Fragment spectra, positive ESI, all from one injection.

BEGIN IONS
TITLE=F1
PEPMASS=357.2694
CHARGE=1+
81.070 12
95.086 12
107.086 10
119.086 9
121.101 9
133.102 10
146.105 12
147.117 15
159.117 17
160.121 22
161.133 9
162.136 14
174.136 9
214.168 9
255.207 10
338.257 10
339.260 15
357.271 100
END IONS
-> Mass differences fit H2O to 339.260. Small ions: 147.117 C11H15+, 133.102 C10H13+, 121.101 C9H13+, 119.086 C9H11+, 107.086 C8H11+, 95.086 C7H11+, 81.070 C6H9+. Elutes at 4.6 min.

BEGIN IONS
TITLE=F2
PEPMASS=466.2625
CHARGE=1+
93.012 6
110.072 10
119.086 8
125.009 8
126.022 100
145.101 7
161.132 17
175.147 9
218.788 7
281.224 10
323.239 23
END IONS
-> Small ions: 161.132 C12H17+, 145.101 C11H13+, 119.086 C9H11+. Elutes at 3.3 min.

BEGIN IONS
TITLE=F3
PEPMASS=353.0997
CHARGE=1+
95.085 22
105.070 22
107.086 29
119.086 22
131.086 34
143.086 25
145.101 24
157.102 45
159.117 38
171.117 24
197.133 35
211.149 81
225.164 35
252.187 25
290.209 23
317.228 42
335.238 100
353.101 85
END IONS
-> Tentative composition C18H18NaO6+. Another ion of the same compound would help confirm this. Elutes at 3.9 min.

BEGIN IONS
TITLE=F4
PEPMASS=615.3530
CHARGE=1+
50.948 6
109.101 21 C8H13+
119.085 7 C9H11+
135.117 7 C10H15+
149.096 100 C10H13O+
173.132 7 C13H17+
177.163 6
189.165 9 C14H21+
217.159 6 C15H21O+
277.899 6
354.878 6
393.315 9 C28H41O+
411.325 28 C28H43O2+
460.743 6
END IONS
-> Tentative composition C35H51O9+. Elutes at 5.2 min.

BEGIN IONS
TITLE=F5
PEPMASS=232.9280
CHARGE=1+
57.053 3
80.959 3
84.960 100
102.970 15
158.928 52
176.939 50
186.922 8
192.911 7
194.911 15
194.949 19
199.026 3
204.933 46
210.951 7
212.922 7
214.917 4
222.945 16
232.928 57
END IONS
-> Reads as inorganic or metal-containing ion. Elutes at 12.1 min.

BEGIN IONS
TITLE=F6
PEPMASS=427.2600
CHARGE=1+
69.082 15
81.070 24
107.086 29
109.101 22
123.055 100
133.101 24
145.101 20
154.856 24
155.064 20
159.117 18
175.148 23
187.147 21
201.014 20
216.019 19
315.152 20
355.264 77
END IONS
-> Small ions: 159.117 C12H15+, 145.101 C11H13+, 133.101 C10H13+, 123.055 C6H7N2O+, 107.086 C8H11+, 81.070 C6H9+. Elutes at 4.3 min.

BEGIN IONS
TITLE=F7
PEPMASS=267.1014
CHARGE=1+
50.953 3
51.011 3
81.070 3 C6H9+
90.101 3
91.914 4
107.050 15 C7H7O+
124.153 4
125.094 3
207.081 8 C15H11O+ (loss of C2H4O2)
221.096 28 C16H13O+ (loss of CH2O2)
225.092 27 C15H13O2+ (loss of C2H2O)
249.093 32
267.101 100 C17H15O3+ (precursor)
END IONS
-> Ion formula C17H15O3+; adduct and structure open. Elutes at 3.4 min.

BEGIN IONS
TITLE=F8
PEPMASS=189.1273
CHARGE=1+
81.070 3 C6H9+
85.030 2
93.070 2 C7H9+ (loss of C6H8O)
95.086 4 C7H11+ (loss of C6H6O)
102.049 2
105.070 8 C8H9+ (loss of C5H8O)
107.086 4 C8H11+ (loss of C5H6O)
109.102 3 C8H13+ (loss of C5H4O)
119.086 15 C9H11+ (loss of C4H6O)
121.101 2 C9H13+ (loss of C4H4O)
132.120 2
133.101 23 C10H13+ (loss of C3H4O)
145.102 2 C11H13+ (loss of C2H4O)
147.117 13 C11H15+ (loss of C2H2O)
161.096 2 C11H13O+ (loss of C2H4)
161.133 5 C12H17+ (loss of CO)
174.104 15 C12H14O+•
189.127 100 C13H17O+ (precursor)
END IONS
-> Ion formula C13H17O+; adduct and structure open. A better scan would help confirm this. Elutes at 5.1 min.

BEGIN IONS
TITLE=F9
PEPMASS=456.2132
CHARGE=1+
70.066 5 C4H8N+
77.066 5
85.119 5
86.097 20 C5H12N+
106.880 5
119.073 26 C8H9N+•
119.992 6 C2H2NO5+
202.761 6
252.102 7 C16H14NO2+
254.117 12 C16H16NO2+
263.022 6
269.129 37 C16H17N2O2+
298.107 10 C17H16NO4+
315.134 100 C17H19N2O4+
336.331 6
407.793 6
428.216 8
END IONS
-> [M+H]+ of C24H29N3O6; a weak lead is Renieramide, CC(C)CC1NC(=O)C(N)Cc2ccc(O)c(c2)Oc2ccc(cc2)CC(C(=O)O)NC1=O or something close to it. Class: Carboxylic acids and derivatives. Elutes at 2.6 min.
Candidates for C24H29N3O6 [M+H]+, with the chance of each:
Renieramide, CC(C)CC1NC(=O)C(N)Cc2ccc(O)c(c2)Oc2ccc(cc2)CC(C(=O)O)NC1=O, p=0.35
CCC(C)C1NC(=O)C(N)Cc2ccc(O)c(c2)Oc2ccc(cc2)CC(C(=O)O)NC1=O (in silico), p=0.07
something else, p=0.58

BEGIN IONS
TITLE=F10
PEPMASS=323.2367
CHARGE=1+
57.965 5
81.070 7 C6H9+
93.070 8 C7H9+
97.091 5
107.086 8 C8H11+
119.086 6 C9H11+
145.101 6 C11H13+
157.101 5 C12H13+
159.117 8 C12H15+
213.164 23 C16H21+
290.345 6
295.238 24
323.237 100 C23H31O+ (precursor)
END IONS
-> Tentative composition C23H31O+. A better scan would help confirm this. Elutes at 4.4 min.
Candidates, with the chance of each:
C#CC1=C(C)CC2C3CCC4=C(C)C(=O)CCC4(C)C3CCC12C as [M+H]+, p=0.06
Medrogestone, CC(=O)C1(C)CCC2C3C=C(C)C4=CC(=O)CCC4(C)C3CCC21C as [M+H-H2O]+, p=0.04
something else, p=0.90

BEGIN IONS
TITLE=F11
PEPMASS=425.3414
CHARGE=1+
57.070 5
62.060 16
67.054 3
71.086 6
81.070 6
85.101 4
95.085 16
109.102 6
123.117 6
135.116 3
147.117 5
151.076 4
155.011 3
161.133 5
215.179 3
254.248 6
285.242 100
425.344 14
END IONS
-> Tentative composition C29H45O2+. A better scan would help confirm this. Some main peaks are unassigned, so the spectrum may be mixed. Elutes at 5.6 min.

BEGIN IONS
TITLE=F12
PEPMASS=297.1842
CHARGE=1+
81.070 11 C6H9+
91.913 9
119.086 10 C9H11+
145.101 47 C11H13+
150.060 7
155.853 8
157.101 7 C12H13+
190.218 7
232.928 32
237.165 11 C18H21+ (loss of C2H4O2)
251.180 9 C19H23+ (loss of CH2O2)
297.185 100 C20H25O2+ (precursor)
END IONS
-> Tentative composition C20H25O2+. Elutes at 3.9 min.

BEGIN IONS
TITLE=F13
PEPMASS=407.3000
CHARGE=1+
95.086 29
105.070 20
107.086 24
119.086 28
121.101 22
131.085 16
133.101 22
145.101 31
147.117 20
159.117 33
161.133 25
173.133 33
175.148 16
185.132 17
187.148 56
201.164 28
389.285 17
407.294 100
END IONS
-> Formula candidates: C21H43O7+ 0.82. Top candidate: [M+H]+ of C21H42O7. Under C21H43O7+: fragments: 201.164 C15H21+, 187.148 C14H19+, 185.132 C14H17+, 175.148 C13H19+, 173.133 C13H17+, 161.133 C12H17+, 159.117 C12H15+, 147.117 C11H15+, 145.101 C11H13+, 133.101 C10H13+, 131.085 C10H11+, 121.101 C9H13+, 119.086 C9H11+, 107.086 C8H11+, 105.070 C8H9+, 95.086 C7H11+. Elutes at 4.6 min.

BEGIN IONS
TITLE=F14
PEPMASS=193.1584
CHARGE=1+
58.066 38
67.055 5 C5H7+
81.070 7 C6H9+
85.002 6
95.086 37 C7H11+ (loss of C6H10O)
105.070 9 C8H9+ (loss of C5H12O)
107.086 9 C8H11+ (loss of C5H10O)
109.101 6 C8H13+ (loss of C5H8O)
111.968 11
119.086 26 C9H11+ (loss of C4H10O)
129.979 8
133.101 24 C10H13+ (loss of C3H8O)
135.044 100
146.975 6
147.117 32 C11H15+ (loss of C2H6O)
169.991 8
175.148 46 C13H19+ (loss of H2O)
193.159 50 C13H21O+ (precursor)
END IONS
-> Likely formula C13H20O ([M+H]+, ion C13H21O+). Elutes at 5.4 min.

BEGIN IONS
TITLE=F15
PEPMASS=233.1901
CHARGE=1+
67.054 7 C5H7+
81.070 8 C6H9+
93.070 10 C7H9+
95.086 13 C7H11+
105.070 8 C8H9+
107.086 27 C8H11+
119.086 14 C9H11+
121.101 31 C9H13+
133.101 9 C10H13+
135.117 10 C10H15+ (loss of C6H10O)
147.118 8 C11H15+ (loss of C5H10O)
149.133 9 C11H17+ (loss of C5H8O)
159.117 14 C12H15+ (loss of C4H10O)
173.132 8 C13H17+ (loss of C3H8O)
175.148 41 C13H19+ (loss of C3H6O)
189.164 9 C14H21+ (loss of C2H4O)
215.181 52
233.191 100 C16H25O+ (precursor)
END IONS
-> Ion formula C16H25O+; adduct and structure open. Elutes at 7.1 min.

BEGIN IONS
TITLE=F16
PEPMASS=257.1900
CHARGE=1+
117.070 11 C9H9+
131.086 6 C10H11+
140.068 26
145.101 10 C11H13+
157.101 6 C12H13+
159.118 7
173.096 10 C12H13O+ (loss of C6H12)
173.133 8 C13H17+ (loss of C5H8O)
183.117 8 C14H15+ (loss of C4H10O)
187.112 12 C13H15O+ (loss of C5H10)
231.158 7
239.179 9 C18H23+ (loss of H2O)
257.190 100 C18H25O+ (precursor)
END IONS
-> Ion formula C18H25O+; adduct and structure open. Elutes at 6.2 min.

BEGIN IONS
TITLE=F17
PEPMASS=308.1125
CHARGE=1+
91.912 8
99.908 5
101.023 7 C4H5O3+
149.072 6
162.092 31 C10H12NO+
174.091 8 C11H12NO+
180.102 9 C10H14NO2+
206.081 13 C11H12NO3+
216.102 100 C13H14NO2+ (loss of C2H4O4)
244.098 46 C14H14NO3+ (loss of CH2O2 + H2O)
262.106 44
289.920 6
290.103 41 C15H16NO5+ (loss of H2O)
308.113 65 C15H18NO6+ (precursor)
END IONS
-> Likely formula C15H17NO6 ([M+H]+, ion C15H18NO6+). Elutes at 3.6 min.

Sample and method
Species: Mus musculus
Acquired on: Q Exactive
Preparation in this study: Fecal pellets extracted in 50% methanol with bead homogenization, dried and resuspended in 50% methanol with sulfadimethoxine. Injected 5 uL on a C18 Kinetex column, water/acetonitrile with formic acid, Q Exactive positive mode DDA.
Social defeat: SHC
Treatment: vehicle (borate-buffered saline)
Time: day -1
Strain: C57BL/6N
Latitude and longitude as deposited: 40.10 N, 107.25 W
Material: feces
Setting: chronic disruption of rhythms
Method: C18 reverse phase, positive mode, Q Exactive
Dataset: ONR Primary - Stool
